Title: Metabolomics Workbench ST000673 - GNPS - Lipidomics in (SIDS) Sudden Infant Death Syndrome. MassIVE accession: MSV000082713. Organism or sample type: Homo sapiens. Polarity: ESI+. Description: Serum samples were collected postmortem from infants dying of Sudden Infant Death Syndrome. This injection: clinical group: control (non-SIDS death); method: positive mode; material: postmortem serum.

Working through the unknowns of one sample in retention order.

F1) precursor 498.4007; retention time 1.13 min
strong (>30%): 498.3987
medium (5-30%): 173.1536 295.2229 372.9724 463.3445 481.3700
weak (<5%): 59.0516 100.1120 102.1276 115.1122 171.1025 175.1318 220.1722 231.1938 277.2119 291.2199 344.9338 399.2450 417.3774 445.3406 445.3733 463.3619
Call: Best ion formula, uncertain: C25H56NO8+. A better scan would help confirm this.

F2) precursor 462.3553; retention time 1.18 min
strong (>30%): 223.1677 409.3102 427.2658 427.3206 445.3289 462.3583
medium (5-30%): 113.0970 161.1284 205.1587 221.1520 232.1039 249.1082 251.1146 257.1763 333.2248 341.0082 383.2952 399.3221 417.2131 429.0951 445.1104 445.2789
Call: Best ion formula, uncertain: C28H48NO4+. A better scan would help confirm this.

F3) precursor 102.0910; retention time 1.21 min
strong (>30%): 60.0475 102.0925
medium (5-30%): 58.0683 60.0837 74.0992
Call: Best ion formula, uncertain: C5H12NO+.

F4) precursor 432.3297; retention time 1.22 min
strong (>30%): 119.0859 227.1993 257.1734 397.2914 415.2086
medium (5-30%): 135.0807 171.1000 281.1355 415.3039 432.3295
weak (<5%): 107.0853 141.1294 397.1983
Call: Best ion formula, uncertain: C23H46NO6+. Confidence 0.61.
Structure candidates for C23H42O6 [M+NH4]+, most likely first: CCCCCCCCC(=O)OCC(C)(C)COC(=O)CCCCCCCC(=O)O (in silico) 14%; none of these 86%
Fragment ions: 432.3295 C23H46NO6+ (precursor); 415.3039 C23H43O6+ (NH3 lost); 257.1734 C14H25O4+; 227.1993 C14H27O2+; 135.0807 C9H11O+; 119.0859 C9H11+

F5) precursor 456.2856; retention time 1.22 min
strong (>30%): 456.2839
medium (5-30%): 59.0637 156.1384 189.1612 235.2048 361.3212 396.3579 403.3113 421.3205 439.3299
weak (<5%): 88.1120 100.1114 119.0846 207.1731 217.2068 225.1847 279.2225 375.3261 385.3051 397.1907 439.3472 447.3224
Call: Small ions: 156.1384 C9H18NO+, 119.0846 C9H11+, 100.1114 C6H14N+, 88.1120 C5H14N+.

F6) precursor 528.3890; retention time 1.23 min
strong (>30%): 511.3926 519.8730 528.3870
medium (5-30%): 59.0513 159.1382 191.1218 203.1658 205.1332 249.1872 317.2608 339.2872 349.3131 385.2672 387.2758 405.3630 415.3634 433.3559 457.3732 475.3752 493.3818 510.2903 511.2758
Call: Small ions: 159.1382 C9H19O2+.

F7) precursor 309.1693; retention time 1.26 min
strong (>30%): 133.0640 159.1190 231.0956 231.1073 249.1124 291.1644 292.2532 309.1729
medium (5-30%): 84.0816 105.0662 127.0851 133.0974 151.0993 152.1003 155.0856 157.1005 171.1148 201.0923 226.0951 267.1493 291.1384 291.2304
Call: Small ions: 157.1005 C12H13+.

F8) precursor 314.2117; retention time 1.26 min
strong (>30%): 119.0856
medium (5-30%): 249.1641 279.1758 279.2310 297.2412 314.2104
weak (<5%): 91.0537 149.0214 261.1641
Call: Precursor loses H2O + NH3 to 279.1758. Ranked ion formulas (unconfirmed): C20H28NO2+ (49% of fragment height). The first would be C20H27NO2 as [M+H]+. If C20H28NO2+: main product ions: 261.1641 C20H21+, 249.1641 C19H21+, 119.0856 C9H11+.
